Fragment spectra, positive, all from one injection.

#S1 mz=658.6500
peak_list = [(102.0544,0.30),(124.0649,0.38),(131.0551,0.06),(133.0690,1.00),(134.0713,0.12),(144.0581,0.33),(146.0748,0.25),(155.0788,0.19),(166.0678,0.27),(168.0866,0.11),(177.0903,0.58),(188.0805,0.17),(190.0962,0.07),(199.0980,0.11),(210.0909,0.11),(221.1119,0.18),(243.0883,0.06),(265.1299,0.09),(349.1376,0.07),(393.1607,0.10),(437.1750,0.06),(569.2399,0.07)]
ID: Small ions: 102.0544 C4H8NO2+. It comes off at 340 s.

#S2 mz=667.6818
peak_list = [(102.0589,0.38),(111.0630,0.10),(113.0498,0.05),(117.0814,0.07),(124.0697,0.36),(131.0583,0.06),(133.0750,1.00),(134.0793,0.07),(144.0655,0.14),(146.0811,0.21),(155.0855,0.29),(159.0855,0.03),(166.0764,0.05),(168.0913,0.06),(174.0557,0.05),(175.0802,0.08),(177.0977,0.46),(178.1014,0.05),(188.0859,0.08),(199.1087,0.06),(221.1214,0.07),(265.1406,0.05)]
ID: Small ions: 155.0855 C12H11+, 146.0811 C6H12NO3+, 144.0655 C6H10NO3+. It comes off at 341 s.

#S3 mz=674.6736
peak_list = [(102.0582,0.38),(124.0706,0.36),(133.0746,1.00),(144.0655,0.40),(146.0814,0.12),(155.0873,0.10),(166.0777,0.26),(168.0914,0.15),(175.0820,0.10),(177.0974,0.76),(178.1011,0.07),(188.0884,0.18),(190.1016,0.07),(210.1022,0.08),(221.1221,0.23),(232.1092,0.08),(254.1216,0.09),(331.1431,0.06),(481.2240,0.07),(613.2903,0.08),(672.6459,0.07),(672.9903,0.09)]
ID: Small ions: 146.0814 C6H12NO3+, 144.0655 C6H10NO3+. It comes off at 342 s.

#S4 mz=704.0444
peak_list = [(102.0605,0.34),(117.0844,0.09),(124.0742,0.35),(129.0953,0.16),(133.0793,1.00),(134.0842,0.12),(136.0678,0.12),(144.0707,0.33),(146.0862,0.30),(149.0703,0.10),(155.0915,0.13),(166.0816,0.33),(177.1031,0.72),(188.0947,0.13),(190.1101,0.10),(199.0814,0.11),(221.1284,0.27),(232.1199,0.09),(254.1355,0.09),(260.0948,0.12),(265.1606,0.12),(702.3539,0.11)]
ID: No annotation. It comes off at 345 s.

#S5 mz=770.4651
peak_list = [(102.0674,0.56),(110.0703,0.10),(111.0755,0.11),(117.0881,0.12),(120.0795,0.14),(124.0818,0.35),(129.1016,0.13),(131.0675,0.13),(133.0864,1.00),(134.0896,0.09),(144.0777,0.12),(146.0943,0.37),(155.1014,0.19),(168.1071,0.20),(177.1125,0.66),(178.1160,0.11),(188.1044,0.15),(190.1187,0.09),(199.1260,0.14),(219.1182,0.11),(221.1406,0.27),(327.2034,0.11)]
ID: Small ions: 133.0864 C6H13O3+. It comes off at 352 s.

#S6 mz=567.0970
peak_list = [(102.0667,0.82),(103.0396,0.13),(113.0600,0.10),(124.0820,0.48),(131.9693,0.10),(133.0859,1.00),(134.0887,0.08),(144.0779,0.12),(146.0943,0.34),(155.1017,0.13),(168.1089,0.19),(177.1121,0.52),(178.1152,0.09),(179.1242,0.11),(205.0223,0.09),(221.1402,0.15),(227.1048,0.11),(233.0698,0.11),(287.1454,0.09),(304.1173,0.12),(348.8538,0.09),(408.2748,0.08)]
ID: Small ions: 113.0600 C6H9O2+, 103.0396 C4H7O3+. It comes off at 352 s.

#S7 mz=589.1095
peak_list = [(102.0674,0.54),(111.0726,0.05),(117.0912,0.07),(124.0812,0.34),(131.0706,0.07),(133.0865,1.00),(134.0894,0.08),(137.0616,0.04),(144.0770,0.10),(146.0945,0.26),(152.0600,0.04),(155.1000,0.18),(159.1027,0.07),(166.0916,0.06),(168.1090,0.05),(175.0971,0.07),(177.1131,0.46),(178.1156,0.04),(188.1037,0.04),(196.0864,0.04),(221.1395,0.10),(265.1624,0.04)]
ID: Small ions: 133.0865 C6H13O3+, 131.0706 C6H11O3+, 117.0912 C6H13O2+. It comes off at 353 s.

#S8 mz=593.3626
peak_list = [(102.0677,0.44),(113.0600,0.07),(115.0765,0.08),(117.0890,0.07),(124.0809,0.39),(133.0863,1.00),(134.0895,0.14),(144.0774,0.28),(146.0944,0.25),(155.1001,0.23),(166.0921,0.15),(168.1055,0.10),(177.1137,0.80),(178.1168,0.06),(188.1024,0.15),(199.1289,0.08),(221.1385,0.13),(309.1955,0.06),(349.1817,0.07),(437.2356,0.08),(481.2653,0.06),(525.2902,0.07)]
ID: Small ions: 133.0863 C6H13O3+, 113.0600 C6H9O2+. It comes off at 353 s.

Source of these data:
Sample origin: Homo sapiens
MS platform: maXis
Material: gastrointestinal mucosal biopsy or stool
Method: aqueous extract, maXis
Data set: Human dataset
Tags: Human, Gastrointestinal tract
Repository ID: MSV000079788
